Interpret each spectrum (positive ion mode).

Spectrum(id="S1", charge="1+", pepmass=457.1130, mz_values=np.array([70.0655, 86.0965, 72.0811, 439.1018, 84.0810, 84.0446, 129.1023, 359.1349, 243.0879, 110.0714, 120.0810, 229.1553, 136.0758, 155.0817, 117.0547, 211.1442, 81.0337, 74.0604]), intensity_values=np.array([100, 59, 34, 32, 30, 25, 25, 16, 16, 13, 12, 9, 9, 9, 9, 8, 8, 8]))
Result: Tentatively flavin mononucleotide, Cc1cc2nc3c(O)nc(=O)nc-3n(CC(O)C(O)C(O)COP(=O)(O)O)c2cc1C (C17H21N4O9P, [M+H]+). Likely class: Pteridines and derivatives. Elutes at 2.3 min.
Candidates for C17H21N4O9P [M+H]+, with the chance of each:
flavin mononucleotide, Cc1cc2nc3c(O)nc(=O)nc-3n(CC(O)C(O)C(O)COP(=O)(O)O)c2cc1C 0.60
Cc1cc2nc3c(=O)[nH]c(=O)nc-3n(CC(O)C(OP(=O)(O)O)C(O)CO)c2cc1C 0.14
Cc1cc2nc3c(=O)[nH]c(=O)nc-3n(CC(O)C(O)C(CO)OP(=O)(O)O)c2cc1C 0.09
Cc1ccc2c(nc3c(=O)[nH]c(=O)nc-3n2CC(O)C(O)C(O)COP(=O)(O)O)c1C 0.06
Cc1cc2nc3c(=O)n(P(=O)(O)O)c(=O)nc-3n(CC(O)C(O)C(O)CO)c2cc1C 0.05
none of these 0.06
Assigned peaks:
70.0655 = C4H8N+
72.0811 = C4H10N+
74.0604 = C3H8NO+
81.0337 = C5H5O+
84.0446 = C4H6NO+
84.0810 = C5H10N+
86.0965 = C5H12N+
110.0714 = C5H8N3+
117.0547 = C5H9O3+
120.0810 = C8H10N+
129.1023 = C6H13N2O+
136.0758 = C8H10NO+
155.0817 = C7H11N2O2+
211.1442 = C11H19N2O2+
243.0879 = C12H11N4O2+
359.1349 = C17H19N4O5+
439.1018 = C17H20N4O8P+

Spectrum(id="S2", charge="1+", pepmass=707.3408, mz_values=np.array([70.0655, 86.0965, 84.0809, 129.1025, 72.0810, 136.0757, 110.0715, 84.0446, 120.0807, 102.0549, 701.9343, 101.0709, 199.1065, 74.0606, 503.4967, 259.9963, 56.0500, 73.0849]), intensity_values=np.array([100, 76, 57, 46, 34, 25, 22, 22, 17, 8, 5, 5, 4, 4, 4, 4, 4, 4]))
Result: Low-mass fragments fit 136.0757 C8H10NO+, 129.1025 C6H13N2O+, 120.0807 C8H10N+, 110.0715 C5H8N3+, 102.0549 C4H8NO2+, 86.0965 C5H12N+, 84.0809 C5H10N+, 84.0446 C4H6NO+, 72.0810 C4H10N+, 70.0655 C4H8N+. Commonly read as 136.0757 (tyrosine immonium), 120.0807 (phenylalanine immonium), 110.0715 (histidine immonium), though other structures fit. Elutes at 3.2 min.

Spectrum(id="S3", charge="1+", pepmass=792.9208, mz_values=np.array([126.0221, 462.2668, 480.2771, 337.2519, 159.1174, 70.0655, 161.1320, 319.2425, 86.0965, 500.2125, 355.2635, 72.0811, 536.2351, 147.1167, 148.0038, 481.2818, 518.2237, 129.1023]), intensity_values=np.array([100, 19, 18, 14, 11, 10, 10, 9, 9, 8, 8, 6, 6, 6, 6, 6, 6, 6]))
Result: Low-mass fragments fit 159.1174 C12H15+, 147.1167 C11H15+, 129.1023 C6H13N2O+, 86.0965 C5H12N+, 72.0811 C4H10N+, 70.0655 C4H8N+. Elutes at 3.8 min.

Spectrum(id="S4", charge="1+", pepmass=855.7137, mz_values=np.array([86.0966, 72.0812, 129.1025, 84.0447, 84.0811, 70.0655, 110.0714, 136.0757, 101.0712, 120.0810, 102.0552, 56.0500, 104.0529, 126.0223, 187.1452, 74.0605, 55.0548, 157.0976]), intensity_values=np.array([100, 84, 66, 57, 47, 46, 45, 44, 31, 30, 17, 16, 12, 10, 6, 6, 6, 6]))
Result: Low-mass fragments fit 157.0976 C7H13N2O2+, 136.0757 C8H10NO+, 129.1025 C6H13N2O+, 120.0810 C8H10N+, 110.0714 C5H8N3+, 102.0552 C4H8NO2+, 101.0712 C4H9N2O+, 86.0966 C5H12N+, 84.0811 C5H10N+, 84.0447 C4H6NO+, 74.0605 C3H8NO+, 72.0812 C4H10N+, 70.0655 C4H8N+, 56.0500 C3H6N+, 55.0548 C4H7+. Commonly read as 136.0757 (tyrosine immonium), 120.0810 (phenylalanine immonium), 110.0714 (histidine immonium), though other structures fit. Elutes at 3.9 min.

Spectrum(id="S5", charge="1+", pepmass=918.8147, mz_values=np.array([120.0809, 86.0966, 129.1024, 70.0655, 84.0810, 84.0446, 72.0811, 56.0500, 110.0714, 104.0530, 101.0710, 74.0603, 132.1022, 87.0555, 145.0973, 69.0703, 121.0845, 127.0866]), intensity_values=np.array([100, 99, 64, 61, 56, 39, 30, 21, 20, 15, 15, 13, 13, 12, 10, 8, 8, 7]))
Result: Low-mass fragments fit 145.0973 C6H13N2O2+, 132.1022 C6H14NO2+, 129.1024 C6H13N2O+, 127.0866 C6H11N2O+, 120.0809 C8H10N+, 110.0714 C5H8N3+, 101.0710 C4H9N2O+, 87.0555 C3H7N2O+, 86.0966 C5H12N+, 84.0810 C5H10N+, 84.0446 C4H6NO+, 74.0603 C3H8NO+, 72.0811 C4H10N+, 70.0655 C4H8N+, 69.0703 C5H9+, 56.0500 C3H6N+. Commonly read as 120.0809 (phenylalanine immonium), 110.0714 (histidine immonium), 86.0966 (leucine or isoleucine immonium), though other structures fit. Elutes at 4.0 min.

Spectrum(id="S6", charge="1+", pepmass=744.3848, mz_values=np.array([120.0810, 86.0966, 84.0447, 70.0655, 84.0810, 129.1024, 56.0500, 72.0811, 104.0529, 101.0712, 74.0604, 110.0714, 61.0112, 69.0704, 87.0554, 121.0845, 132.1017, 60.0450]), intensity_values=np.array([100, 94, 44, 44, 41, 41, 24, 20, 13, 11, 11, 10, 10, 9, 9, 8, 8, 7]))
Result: Low-mass fragments fit 132.1017 C6H14NO2+, 129.1024 C6H13N2O+, 120.0810 C8H10N+, 110.0714 C5H8N3+, 101.0712 C4H9N2O+, 87.0554 C3H7N2O+, 86.0966 C5H12N+, 84.0810 C5H10N+, 84.0447 C4H6NO+, 74.0604 C3H8NO+, 72.0811 C4H10N+, 70.0655 C4H8N+, 69.0704 C5H9+, 60.0450 C2H6NO+, 56.0500 C3H6N+. Commonly read as 120.0810 (phenylalanine immonium), 86.0966 (leucine or isoleucine immonium), 84.0810 (lysine or pipecolate immonium), though other structures fit. Candidate ion formulas, none certain: C43H58N3O4S2+ (100% of fragment height). Elutes at 4.0 min.

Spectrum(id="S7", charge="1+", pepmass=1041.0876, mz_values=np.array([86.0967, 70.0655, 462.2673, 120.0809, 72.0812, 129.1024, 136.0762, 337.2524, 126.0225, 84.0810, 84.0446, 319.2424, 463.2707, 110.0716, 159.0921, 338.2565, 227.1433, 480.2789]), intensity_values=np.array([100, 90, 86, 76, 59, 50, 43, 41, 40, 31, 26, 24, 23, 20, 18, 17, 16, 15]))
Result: Low-mass fragments fit 159.0921 C10H11N2+, 136.0762 C8H10NO+, 129.1024 C6H13N2O+, 120.0809 C8H10N+, 110.0716 C5H8N3+, 86.0967 C5H12N+, 84.0810 C5H10N+, 84.0446 C4H6NO+, 72.0812 C4H10N+, 70.0655 C4H8N+. Commonly read as 159.0921 (tryptophan immonium), 136.0762 (tyrosine immonium), 120.0809 (phenylalanine immonium), though other structures fit. Elutes at 4.2 min.

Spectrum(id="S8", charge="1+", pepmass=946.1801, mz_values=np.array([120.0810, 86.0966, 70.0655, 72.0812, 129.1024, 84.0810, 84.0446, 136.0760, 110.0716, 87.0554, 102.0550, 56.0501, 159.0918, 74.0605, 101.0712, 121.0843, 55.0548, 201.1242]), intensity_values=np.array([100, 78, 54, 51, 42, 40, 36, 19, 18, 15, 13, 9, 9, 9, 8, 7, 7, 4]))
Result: Low-mass fragments fit 159.0918 C10H11N2+, 136.0760 C8H10NO+, 129.1024 C6H13N2O+, 120.0810 C8H10N+, 110.0716 C5H8N3+, 102.0550 C4H8NO2+, 101.0712 C4H9N2O+, 87.0554 C3H7N2O+, 86.0966 C5H12N+, 84.0810 C5H10N+, 84.0446 C4H6NO+, 74.0605 C3H8NO+, 72.0812 C4H10N+, 70.0655 C4H8N+, 56.0501 C3H6N+, 55.0548 C4H7+. Commonly read as 136.0760 (tyrosine immonium), 120.0810 (phenylalanine immonium), 110.0716 (histidine immonium), though other structures fit. Elutes at 4.2 min.
